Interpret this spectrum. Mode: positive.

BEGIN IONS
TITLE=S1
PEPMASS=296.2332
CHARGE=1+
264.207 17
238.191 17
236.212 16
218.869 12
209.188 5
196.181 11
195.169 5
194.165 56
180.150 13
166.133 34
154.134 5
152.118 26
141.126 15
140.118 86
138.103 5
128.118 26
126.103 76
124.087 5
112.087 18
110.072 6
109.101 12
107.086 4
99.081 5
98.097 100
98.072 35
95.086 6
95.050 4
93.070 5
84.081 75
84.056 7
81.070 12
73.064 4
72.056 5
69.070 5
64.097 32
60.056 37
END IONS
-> By mass alone: 166.133 C9H16N3+, 152.118 C8H14N3+, 140.118 C7H14N3+, 128.118 C6H14N3+, 126.103 C6H12N3+, 124.087 C6H10N3+, 112.087 C5H10N3+, 109.101 C8H13+, 99.081 C6H11O+, 98.097 C6H12N+, 98.072 C4H8N3+, 95.086 C7H11+, 93.070 C7H9+, 84.081 C5H10N+, 81.070 C6H9+, 69.070 C5H9+. No formula scored well. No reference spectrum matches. Retention time: 3.1 min.

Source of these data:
Sample origin: Euphorbiaceae
Mass spectrometer: Q-Exactive Plus
Study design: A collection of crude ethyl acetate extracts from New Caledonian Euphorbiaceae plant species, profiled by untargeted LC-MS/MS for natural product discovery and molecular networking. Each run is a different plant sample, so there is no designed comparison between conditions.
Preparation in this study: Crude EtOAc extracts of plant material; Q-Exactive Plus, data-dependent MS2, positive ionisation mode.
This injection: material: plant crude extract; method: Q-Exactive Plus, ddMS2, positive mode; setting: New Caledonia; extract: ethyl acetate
Study: New Caledonian Euphorbiaceae part1
Tags: euphorbiaceae, new-caledonia
